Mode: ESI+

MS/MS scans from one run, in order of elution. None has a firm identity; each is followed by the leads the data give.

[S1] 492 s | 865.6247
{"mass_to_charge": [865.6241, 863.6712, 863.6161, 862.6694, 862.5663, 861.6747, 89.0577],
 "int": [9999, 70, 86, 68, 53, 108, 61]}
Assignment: Tentative composition C44H90NaO14+. This ion alone may not settle the call.

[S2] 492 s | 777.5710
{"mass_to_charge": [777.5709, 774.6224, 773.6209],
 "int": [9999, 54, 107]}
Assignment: Tentative composition C40H82NaO12+. This ion alone may not settle the call.

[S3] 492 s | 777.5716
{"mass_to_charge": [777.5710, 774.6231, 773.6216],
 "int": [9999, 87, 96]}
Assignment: Composition C40H82NaO12+; not identified further. This ion alone may not settle the call.

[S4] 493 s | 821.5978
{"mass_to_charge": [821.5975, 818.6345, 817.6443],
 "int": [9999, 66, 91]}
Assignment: Tentative composition C42H86NaO13+. This ion alone may not settle the call.

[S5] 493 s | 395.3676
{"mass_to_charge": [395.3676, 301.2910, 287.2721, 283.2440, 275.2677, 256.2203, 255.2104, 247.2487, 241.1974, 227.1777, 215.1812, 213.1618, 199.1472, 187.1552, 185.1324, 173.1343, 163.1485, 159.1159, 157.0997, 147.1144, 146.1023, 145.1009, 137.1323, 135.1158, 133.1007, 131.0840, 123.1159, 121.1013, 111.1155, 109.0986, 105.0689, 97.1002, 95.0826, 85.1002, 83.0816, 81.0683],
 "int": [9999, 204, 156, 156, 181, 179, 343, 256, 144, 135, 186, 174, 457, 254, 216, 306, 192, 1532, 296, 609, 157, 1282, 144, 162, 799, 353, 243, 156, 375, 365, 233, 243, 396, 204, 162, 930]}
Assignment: Composition C29H47+; not identified further. A better scan would help confirm this. (p = 0.95).
Fragment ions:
  395.3676 = C29H47+ (precursor)
  287.2721 = C21H35+ loss of C8H12
  255.2104 = C19H27+ loss of C10H20
  199.1472 = C15H19+ loss of C14H28
  185.1324 = C14H17+
  163.1485 = C12H19+
  159.1159 = C12H15+
  145.1009 = C11H13+
  137.1323 = C10H17+
  135.1158 = C10H15+
  133.1007 = C10H13+
  123.1159 = C9H15+
  121.1013 = C9H13+
  105.0689 = C8H9+
  97.1002 = C7H13+
  85.1002 = C6H13+

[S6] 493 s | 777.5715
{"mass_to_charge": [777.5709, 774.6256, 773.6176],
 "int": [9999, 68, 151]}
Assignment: Composition C40H82NaO12+; not identified further. This ion alone may not settle the call.

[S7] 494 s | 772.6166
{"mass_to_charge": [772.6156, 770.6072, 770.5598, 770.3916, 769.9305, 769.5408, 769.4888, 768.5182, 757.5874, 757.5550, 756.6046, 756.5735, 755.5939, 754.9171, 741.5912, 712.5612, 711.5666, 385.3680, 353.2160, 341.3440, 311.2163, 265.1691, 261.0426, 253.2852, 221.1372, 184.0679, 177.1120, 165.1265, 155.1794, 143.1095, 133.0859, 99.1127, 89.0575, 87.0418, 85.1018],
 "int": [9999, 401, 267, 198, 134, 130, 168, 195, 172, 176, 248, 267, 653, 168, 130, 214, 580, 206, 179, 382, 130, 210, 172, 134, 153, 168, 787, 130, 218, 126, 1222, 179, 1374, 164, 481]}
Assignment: Composition C40H86NO12+; not identified further. A better scan would help confirm this.

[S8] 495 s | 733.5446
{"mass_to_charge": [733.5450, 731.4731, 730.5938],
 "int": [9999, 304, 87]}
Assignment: Tentative composition C38H78NaO11+. This ion alone may not settle the call.

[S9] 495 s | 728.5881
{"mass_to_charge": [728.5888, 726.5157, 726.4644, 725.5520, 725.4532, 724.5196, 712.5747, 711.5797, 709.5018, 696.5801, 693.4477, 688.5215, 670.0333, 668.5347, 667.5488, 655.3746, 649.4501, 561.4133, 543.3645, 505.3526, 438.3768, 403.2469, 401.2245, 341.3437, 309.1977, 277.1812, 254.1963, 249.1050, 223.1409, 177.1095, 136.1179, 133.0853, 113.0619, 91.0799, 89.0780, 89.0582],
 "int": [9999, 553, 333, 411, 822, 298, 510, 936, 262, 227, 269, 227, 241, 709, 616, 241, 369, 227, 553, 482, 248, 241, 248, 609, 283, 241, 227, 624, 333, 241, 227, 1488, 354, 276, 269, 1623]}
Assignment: Composition C38H82NO11+; not identified further. A better scan would help confirm this.

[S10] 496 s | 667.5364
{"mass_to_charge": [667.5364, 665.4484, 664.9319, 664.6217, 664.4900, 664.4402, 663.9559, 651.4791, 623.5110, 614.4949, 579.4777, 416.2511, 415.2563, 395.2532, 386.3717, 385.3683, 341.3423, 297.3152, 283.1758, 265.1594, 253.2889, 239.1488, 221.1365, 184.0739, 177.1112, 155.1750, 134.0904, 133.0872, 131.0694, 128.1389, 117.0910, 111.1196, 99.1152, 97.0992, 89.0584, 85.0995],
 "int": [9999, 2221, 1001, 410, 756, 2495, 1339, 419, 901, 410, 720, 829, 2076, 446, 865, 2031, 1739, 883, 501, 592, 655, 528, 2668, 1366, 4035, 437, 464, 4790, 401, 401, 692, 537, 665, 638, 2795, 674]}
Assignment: Tentative composition C36H75O10+. A better scan would help confirm this.

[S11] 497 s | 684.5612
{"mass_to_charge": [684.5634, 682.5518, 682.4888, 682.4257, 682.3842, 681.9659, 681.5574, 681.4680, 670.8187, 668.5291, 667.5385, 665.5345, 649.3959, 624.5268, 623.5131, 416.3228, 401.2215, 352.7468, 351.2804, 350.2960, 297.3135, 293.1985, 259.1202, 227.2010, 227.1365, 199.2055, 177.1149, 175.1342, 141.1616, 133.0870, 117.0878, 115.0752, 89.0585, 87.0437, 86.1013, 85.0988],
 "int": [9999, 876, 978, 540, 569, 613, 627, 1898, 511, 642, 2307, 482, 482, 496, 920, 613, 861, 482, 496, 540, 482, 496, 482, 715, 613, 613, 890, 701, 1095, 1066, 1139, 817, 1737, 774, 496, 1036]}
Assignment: Tentative composition C36H78NO10+.

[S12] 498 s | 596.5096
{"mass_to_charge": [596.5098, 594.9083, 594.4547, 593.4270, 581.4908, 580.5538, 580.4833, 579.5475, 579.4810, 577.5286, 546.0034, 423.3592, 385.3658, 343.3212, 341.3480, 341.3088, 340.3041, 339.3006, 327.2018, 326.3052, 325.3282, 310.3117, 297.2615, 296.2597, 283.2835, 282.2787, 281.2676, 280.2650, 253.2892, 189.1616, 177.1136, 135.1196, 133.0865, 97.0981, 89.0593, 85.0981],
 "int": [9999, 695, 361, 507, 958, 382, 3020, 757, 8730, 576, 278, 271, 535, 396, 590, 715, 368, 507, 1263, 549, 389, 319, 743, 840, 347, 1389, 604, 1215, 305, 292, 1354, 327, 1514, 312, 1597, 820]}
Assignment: Tentative composition C32H70NO8+. A better scan would help confirm this. (p = 0.72).
Fragment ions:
  596.5098 = C32H70NO8+ (precursor)
  579.4810 = C32H67O8+ loss of NH3
  327.2018 = C14H31O8+
  326.3052 = C20H40NO2+
  282.2787 = C18H36NO+
Chance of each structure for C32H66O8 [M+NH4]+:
  CCCCCCCCCCCCCCCCCCOCCOCCOCCOCCOCCOCCOCCO, p=0.17
  none of these, p=0.83

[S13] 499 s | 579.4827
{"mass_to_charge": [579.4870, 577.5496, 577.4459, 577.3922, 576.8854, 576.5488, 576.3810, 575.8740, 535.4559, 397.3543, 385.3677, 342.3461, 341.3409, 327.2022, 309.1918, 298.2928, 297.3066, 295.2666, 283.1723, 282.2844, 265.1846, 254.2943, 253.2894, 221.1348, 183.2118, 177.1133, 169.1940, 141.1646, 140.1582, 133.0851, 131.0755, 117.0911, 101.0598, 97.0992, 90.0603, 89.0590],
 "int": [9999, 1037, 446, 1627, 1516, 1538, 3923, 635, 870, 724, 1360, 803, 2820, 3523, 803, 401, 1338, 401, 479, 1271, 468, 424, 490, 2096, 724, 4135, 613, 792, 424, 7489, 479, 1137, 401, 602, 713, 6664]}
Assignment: By mass alone: 169.1940 C12H25+, 117.0911 C6H13O2+, 101.0598 C5H9O2+, 89.0590 C4H9O2+. Possible markers: 89.0590 (polyethylene glycol unit). No confident formula. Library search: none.

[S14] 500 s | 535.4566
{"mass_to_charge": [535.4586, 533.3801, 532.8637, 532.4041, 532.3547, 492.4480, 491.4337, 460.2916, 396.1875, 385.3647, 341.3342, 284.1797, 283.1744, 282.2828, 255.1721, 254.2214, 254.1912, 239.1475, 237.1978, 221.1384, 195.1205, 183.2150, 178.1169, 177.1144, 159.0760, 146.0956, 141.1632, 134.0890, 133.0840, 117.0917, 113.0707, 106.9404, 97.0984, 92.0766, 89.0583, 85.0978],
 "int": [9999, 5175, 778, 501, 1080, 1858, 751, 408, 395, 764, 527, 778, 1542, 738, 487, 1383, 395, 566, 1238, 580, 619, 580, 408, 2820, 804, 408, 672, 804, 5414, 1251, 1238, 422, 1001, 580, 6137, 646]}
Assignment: Tentative composition C30H63O7+. A better scan would help confirm this.

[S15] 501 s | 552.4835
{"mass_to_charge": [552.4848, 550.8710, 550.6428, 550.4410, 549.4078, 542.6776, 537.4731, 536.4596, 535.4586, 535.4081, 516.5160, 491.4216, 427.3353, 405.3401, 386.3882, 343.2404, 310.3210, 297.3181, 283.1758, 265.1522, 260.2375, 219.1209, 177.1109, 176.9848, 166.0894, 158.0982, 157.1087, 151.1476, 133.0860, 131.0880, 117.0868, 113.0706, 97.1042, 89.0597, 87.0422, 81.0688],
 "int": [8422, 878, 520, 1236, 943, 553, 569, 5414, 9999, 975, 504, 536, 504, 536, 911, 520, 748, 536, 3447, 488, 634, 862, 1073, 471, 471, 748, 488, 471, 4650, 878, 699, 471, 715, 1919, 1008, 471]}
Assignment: Tentative composition C30H66NO7+.

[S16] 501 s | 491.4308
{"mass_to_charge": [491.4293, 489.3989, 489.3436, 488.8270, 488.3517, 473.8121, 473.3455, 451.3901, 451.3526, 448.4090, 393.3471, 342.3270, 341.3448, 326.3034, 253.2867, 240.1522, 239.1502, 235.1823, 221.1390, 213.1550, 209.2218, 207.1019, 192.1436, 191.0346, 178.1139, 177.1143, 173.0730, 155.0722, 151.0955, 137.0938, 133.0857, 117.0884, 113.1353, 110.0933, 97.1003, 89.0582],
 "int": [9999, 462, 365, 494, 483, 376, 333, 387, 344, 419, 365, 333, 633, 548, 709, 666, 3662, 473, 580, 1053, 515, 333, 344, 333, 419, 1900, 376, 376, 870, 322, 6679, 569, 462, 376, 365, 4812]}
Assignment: Composition C28H59O6+; not identified further. A better scan would help confirm this.
